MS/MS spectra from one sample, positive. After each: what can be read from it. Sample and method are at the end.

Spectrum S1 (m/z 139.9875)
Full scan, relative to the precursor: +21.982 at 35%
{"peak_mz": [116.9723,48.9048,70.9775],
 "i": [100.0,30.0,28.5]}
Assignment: Likely inorganic or metal-containing ion. This scan alone may not settle the call. It comes off at 13.8 min. CE 50.

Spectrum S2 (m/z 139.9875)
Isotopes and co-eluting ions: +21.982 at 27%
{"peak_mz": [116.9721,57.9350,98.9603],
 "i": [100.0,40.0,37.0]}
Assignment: Likely inorganic or metal-containing ion. It comes off at 13.9 min. CE 50.

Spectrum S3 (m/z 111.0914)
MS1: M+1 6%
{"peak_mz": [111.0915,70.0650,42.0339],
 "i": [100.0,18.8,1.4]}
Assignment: The ion is C6H11N2+. This scan alone may not settle the call. It comes off at 13.8 min. CE 50.
Peak formulas, by exact mass: 111.0915 = precursor | 70.0650 = C4H8N+ (loss of C2H3N) | 42.0339 = C2H4N+ (loss of C4H7N)

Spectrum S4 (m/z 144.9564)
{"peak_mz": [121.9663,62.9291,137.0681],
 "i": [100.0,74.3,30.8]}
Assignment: Likely inorganic or metal-containing ion. This scan alone may not settle the call. It comes off at 13.8 min. CE 50.

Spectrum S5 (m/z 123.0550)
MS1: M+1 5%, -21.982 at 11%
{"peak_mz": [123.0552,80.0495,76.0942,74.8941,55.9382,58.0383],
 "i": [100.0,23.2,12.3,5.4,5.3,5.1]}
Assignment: Ion formula probably C6H7N2O+. It comes off at 13.9 min. CE 50.

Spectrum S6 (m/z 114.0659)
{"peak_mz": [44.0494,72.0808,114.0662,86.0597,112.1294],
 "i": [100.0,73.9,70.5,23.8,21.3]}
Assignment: Ion C4H8N3O+, likely [M+H]+ of C4H7N3O; structure open. The spectrum may be mixed. It comes off at 13.8 min. CE 50.

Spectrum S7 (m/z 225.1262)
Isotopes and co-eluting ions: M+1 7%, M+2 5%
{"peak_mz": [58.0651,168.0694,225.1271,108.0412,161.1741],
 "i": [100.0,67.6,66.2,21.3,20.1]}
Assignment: Ion formula probably C8H21N2O3S+. It comes off at 13.9 min. CE 50.
Peak formulas, by exact mass: 225.1271 = precursor | 168.0694 = C5H14NO3S+ (loss of C3H7N) | 58.0651 = C3H8N+ (loss of C5H13NO3S)

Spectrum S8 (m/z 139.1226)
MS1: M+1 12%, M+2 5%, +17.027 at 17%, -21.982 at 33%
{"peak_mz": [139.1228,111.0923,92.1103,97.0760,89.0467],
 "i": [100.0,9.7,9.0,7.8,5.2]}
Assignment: The ion is C8H15N2+. This scan alone may not settle the call. It comes off at 13.8 min. CE 50.
Peak formulas, by exact mass: 139.1228 = precursor | 111.0923 = C6H11N2+ (loss of C2H4) | 97.0760 = C5H9N2+ (loss of C3H6)

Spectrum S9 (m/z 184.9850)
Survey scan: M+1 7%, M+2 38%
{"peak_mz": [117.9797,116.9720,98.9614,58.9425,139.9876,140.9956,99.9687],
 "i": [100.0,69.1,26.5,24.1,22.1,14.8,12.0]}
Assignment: Likely inorganic or metal-containing ion. It comes off at 13.8 min. CE 50.

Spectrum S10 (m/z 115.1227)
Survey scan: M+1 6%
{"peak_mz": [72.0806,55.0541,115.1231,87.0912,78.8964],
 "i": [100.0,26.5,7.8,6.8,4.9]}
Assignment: Ion C6H15N2+, likely [M+H]+ of C6H14N2; structure open. It comes off at 13.9 min. CE 50.
Candidates for C6H14N2 [M+H]+, with the chance of each: 2,4,5-trimethylimidazolidine, CC1NC(C)C(C)N1: 5% | 2-methyl-1,3-diazepane, CC1NCCCCN1: 4% | N'-ethenylbutane-1,4-diamine, C=CNCCCCN: 4% | 2-(aziridin-1-yl)-2-methylpropan-1-amine, CC(C)(CN)N1CC1: 3% | other: 84%
Peak formulas, by exact mass: 115.1231 = precursor | 87.0912 = C4H11N2+ (loss of C2H4) | 72.0806 = C4H10N+ (loss of C2H5N) | 55.0541 = C4H7+ (loss of C2H8N2)

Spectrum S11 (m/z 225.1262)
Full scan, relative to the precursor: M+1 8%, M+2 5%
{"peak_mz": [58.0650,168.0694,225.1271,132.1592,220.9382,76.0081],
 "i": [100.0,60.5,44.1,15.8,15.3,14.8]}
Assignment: Ion formula probably C8H21N2O3S+. It comes off at 13.8 min. CE 50.
Peak formulas, by exact mass: 225.1271 = precursor | 168.0694 = C5H14NO3S+ (loss of C3H7N) | 58.0650 = C3H8N+ (loss of C5H13NO3S)

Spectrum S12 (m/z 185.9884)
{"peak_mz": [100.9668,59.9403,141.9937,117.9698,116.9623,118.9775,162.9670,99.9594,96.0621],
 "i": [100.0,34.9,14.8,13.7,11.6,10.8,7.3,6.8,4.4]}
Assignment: Likely inorganic or metal-containing ion. The spectrum may be mixed. It comes off at 13.8 min. CE 50.

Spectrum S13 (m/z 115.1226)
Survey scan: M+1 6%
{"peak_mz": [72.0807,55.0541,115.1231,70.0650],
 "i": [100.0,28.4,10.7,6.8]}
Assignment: Ion C6H15N2+, likely [M+H]+ of C6H14N2; structure open. It comes off at 13.8 min. CE 50.
Candidates for C6H14N2 [M+H]+, with the chance of each: 2,4,5-trimethylimidazolidine, CC1NC(C)C(C)N1: 5% | 2-methyl-1,3-diazepane, CC1NCCCCN1: 4% | N'-ethenylbutane-1,4-diamine, C=CNCCCCN: 4% | 2-(aziridin-1-yl)-2-methylpropan-1-amine, CC(C)(CN)N1CC1: 3% | other: 84%
Peak formulas, by exact mass: 115.1231 = precursor | 72.0807 = C4H10N+ (loss of C2H5N) | 70.0650 = C4H8N+ (loss of C2H7N) | 55.0541 = C4H7+ (loss of C2H8N2)

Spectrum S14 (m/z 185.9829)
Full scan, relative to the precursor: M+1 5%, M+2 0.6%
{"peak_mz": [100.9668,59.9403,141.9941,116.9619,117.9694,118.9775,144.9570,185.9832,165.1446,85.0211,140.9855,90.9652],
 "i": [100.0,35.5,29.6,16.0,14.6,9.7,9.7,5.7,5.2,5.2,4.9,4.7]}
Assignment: Likely inorganic or metal-containing ion. It comes off at 13.8 min. CE 50.

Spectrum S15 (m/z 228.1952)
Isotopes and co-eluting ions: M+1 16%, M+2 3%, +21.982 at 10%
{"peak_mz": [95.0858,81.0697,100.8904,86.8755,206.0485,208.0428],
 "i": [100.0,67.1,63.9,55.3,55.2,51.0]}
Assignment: The ion is C13H26NO2+. It comes off at 13.8 min. CE 50.

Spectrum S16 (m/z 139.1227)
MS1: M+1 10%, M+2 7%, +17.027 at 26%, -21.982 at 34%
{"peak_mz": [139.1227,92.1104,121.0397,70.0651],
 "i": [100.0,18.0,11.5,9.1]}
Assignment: Ion formula probably C8H15N2+. It comes off at 13.9 min. CE 50.

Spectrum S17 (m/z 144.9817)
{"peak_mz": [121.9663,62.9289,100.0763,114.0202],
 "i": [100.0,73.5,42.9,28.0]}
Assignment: Likely inorganic or metal-containing ion. The spectrum may be mixed. It comes off at 13.8 min. CE 50.

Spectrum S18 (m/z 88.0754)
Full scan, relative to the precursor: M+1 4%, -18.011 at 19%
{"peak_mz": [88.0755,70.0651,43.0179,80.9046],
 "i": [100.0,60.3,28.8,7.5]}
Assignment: Ion C4H10NO+, likely [M+H]+ of C4H9NO; structure open. It comes off at 13.8 min. CE 50.
Candidates for C4H9NO [M+H]+, with the chance of each: 2-(1-Aziridinyl)ethanol, OCCN1CC1: 9% | 3-aminobut-3-en-2-ol, C=C(N)C(C)O: 4% | other: 87%
Peak formulas, by exact mass: 88.0755 = precursor | 70.0651 = C4H8N+ (loss of H2O) | 43.0179 = C2H3O+ (loss of C2H7N)

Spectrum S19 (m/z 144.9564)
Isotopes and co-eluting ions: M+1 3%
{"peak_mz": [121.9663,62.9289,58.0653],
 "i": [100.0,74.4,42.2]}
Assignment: Likely inorganic or metal-containing ion. It comes off at 13.9 min. CE 50.

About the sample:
Instrument: Thermo Orbitrap Exploris 240
Sample metadata: run type: blank
Dataset: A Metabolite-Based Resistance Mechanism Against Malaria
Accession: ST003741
